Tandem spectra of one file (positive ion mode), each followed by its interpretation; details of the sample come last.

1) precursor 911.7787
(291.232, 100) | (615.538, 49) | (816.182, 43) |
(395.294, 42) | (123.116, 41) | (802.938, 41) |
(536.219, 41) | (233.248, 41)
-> Tentative composition C57H103N2O6+. This ion alone may not settle the call. Elutes at 1598 s.

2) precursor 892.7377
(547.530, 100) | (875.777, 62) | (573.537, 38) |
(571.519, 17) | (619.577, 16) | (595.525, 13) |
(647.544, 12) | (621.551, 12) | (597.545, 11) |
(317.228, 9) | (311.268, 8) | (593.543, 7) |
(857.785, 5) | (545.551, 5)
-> Tentative composition C57H98NO6+. A better scan would help confirm this. Elutes at 1571 s.

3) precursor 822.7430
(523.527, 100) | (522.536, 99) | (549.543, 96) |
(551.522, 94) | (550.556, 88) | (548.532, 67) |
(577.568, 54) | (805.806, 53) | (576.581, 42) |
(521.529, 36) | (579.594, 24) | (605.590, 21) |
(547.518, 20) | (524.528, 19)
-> Tentative composition C51H98NO6+. The selected precursor is its M+2 isotope peak. Elutes at 1619 s.

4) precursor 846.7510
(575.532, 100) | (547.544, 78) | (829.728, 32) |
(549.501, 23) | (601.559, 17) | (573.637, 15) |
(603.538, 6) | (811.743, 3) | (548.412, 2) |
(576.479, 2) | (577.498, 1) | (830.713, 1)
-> Ion formula C53H100NO6+; adduct and structure open. A better scan would help confirm this. Elutes at 1619 s.

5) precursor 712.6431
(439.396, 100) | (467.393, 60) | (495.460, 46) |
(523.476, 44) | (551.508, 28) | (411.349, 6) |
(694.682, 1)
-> Tentative composition C43H86NO6+. Elutes at 1548 s.

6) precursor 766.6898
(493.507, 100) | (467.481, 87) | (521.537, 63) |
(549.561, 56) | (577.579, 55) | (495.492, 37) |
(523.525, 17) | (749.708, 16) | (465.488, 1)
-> Tentative composition C47H92NO6+. A better scan would help confirm this. Elutes at 1585 s.

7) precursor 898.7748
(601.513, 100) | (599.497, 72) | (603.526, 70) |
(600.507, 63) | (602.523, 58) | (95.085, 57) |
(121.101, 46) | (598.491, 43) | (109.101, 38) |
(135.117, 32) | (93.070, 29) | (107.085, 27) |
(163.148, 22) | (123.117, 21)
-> Ion formula C57H102NO6+; adduct and structure open. The selected precursor is its M+2 isotope peak. Elutes at 1611 s.

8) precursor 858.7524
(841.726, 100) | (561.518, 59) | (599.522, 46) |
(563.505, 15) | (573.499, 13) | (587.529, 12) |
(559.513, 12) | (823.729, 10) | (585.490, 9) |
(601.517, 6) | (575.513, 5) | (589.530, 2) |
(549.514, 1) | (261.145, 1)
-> Tentative composition C54H100NO6+. Elutes at 1613 s.

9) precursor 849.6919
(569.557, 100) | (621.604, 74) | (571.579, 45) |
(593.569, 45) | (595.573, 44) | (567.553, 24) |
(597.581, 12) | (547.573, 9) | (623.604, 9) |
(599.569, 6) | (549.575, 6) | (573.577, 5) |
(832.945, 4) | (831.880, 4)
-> Ion formula C53H94NaO6+; adduct and structure open. A better scan would help confirm this. Elutes at 1600 s.

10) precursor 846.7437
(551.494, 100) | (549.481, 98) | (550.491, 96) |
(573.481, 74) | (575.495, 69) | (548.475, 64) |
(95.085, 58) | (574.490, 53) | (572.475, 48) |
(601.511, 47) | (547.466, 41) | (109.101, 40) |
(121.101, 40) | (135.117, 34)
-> Ion formula C53H98NO6+; adduct and structure open. The selected precursor is its M+2 isotope peak. Elutes at 1602 s.

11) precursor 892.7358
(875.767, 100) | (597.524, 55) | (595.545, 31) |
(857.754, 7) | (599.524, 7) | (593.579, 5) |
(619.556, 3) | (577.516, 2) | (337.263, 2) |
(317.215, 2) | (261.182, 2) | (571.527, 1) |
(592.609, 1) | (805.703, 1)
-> Tentative composition C57H98NO6+. Some main peaks are unassigned, so the spectrum may be mixed. Elutes at 1550 s.

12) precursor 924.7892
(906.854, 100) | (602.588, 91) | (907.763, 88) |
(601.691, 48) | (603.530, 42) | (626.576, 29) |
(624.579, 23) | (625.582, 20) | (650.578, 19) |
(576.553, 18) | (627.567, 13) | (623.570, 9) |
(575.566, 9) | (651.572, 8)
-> Tentative composition C59H104NO6+. The selected precursor is its M+2 isotope peak. Elutes at 1619 s.

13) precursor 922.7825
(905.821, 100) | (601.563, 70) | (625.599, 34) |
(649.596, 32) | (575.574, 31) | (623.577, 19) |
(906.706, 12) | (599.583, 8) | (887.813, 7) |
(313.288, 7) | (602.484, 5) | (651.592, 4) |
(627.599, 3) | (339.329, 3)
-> Tentative composition C59H104NO6+. Elutes at 1616 s.

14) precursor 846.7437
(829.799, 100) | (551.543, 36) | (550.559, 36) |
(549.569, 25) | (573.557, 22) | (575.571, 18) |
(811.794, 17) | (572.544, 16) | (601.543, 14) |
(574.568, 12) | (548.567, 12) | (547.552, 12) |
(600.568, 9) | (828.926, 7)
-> Tentative composition C53H98NO6+. The selected precursor is its M+2 isotope peak. Elutes at 1603 s.

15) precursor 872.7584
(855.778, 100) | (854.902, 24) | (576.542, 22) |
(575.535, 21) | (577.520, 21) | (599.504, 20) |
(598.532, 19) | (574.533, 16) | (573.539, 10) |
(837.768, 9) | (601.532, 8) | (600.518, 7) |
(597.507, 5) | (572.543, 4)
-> Tentative composition C55H100NO6+. The selected precursor is its M+2 isotope peak. Elutes at 1606 s.

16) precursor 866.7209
(849.718, 100) <C55H95NO5+•> | (573.508, 28) <C34H69O6+> | (571.490, 28) |
(545.475, 24) | (595.495, 23) <C36H67O6+> | (547.464, 18) |
(569.469, 17) | (599.503, 10) <C39H67O4+> | (597.525, 9) <C40H69O3+> |
(831.696, 8) | (593.535, 6) | (623.508, 6) |
(567.505, 4) | (337.256, 3)
-> Tentative composition C55H96NO6+. Likely class: Glycerolipids. Elutes at 1553 s.

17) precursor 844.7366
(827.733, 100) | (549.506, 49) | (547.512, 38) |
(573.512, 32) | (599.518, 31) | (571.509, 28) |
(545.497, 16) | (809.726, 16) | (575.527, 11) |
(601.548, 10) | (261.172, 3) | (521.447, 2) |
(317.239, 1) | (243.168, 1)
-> Tentative composition C53H98NO6+. Elutes at 1601 s.

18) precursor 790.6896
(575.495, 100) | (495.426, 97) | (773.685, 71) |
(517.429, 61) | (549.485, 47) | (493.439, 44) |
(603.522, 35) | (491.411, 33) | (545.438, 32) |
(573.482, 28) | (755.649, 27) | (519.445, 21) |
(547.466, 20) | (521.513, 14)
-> Ion formula C49H92NO6+; adduct and structure open. Elutes at 1569 s.

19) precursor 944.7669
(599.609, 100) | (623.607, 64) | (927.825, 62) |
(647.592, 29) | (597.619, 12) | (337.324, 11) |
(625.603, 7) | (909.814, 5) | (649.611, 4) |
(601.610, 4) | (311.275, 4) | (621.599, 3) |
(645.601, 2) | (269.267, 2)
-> Tentative composition C61H102NO6+. A better scan would help confirm this. Elutes at 1579 s.

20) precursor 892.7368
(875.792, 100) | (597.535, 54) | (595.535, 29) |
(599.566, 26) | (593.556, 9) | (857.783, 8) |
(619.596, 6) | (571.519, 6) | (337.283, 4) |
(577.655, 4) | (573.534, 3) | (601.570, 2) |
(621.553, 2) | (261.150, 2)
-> Tentative composition C57H98NO6+. Elutes at 1556 s.

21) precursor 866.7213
(849.758, 100) | (547.510, 54) <C39H65N+•> | (545.499, 46) |
(521.495, 39) <C37H63N+•> | (599.549, 21) | (571.516, 17) |
(569.490, 14) | (593.549, 14) <C38H73O4+> | (621.542, 14) |
(595.513, 10) | (623.541, 10) | (831.754, 10) |
(519.483, 9) | (601.562, 9)
-> Tentative composition C55H96NO6+. Likely class: Glycerolipids. Elutes at 1564 s.

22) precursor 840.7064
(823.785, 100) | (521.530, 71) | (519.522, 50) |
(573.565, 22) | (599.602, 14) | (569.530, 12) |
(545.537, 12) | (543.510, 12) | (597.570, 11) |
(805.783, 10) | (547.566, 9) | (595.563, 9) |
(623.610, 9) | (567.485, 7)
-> Tentative composition C53H94NO6+. A better scan would help confirm this. Elutes at 1554 s.

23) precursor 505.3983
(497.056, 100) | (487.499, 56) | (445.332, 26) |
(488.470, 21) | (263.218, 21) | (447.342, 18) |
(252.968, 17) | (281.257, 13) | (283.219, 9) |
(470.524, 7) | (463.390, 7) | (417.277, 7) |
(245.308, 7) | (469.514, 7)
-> Tentative composition C30H53N2O4+. A better scan would help confirm this. Some main peaks are unassigned, so the spectrum may be mixed. Elutes at 1544 s.

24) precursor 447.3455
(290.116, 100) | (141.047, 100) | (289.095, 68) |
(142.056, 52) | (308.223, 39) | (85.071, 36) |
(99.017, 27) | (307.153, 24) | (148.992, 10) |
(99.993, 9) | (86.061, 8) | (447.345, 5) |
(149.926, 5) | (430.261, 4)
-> Tentative composition C28H47O4+. A better scan would help confirm this. Some main peaks are unassigned, so the spectrum may be mixed. Elutes at 1552 s.

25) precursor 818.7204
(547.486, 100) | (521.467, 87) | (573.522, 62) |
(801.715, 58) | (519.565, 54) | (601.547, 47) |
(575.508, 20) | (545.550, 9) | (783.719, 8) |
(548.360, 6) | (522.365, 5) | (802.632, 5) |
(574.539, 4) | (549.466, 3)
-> Tentative composition C51H96NO6+. Elutes at 1588 s.

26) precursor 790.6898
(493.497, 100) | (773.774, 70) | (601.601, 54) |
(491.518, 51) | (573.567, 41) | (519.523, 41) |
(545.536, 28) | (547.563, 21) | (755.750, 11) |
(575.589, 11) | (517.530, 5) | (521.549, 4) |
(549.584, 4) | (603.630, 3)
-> Ion formula C49H92NO6+; adduct and structure open. A better scan would help confirm this. Elutes at 1555 s.

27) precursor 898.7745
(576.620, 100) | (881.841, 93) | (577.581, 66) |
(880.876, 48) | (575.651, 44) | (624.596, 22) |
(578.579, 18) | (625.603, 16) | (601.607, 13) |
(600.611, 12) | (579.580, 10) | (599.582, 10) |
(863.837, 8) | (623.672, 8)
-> Ion formula C57H102NO6+; adduct and structure open. The selected precursor is its M+2 isotope peak. Elutes at 1621 s.

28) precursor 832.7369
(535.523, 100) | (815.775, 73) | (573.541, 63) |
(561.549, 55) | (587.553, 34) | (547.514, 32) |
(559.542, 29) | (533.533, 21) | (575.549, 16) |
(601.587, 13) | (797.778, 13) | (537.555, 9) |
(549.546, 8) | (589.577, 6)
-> Tentative composition C52H98NO6+. Elutes at 1609 s.

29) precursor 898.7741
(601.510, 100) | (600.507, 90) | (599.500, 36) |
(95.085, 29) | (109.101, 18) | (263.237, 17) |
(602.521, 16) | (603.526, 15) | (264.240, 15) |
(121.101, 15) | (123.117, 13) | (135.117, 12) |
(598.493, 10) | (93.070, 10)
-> Tentative composition C57H102NO6+. The selected precursor is its M+2 isotope peak. Elutes at 1601 s.

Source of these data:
Acquired on: LTQ Velos ETD
This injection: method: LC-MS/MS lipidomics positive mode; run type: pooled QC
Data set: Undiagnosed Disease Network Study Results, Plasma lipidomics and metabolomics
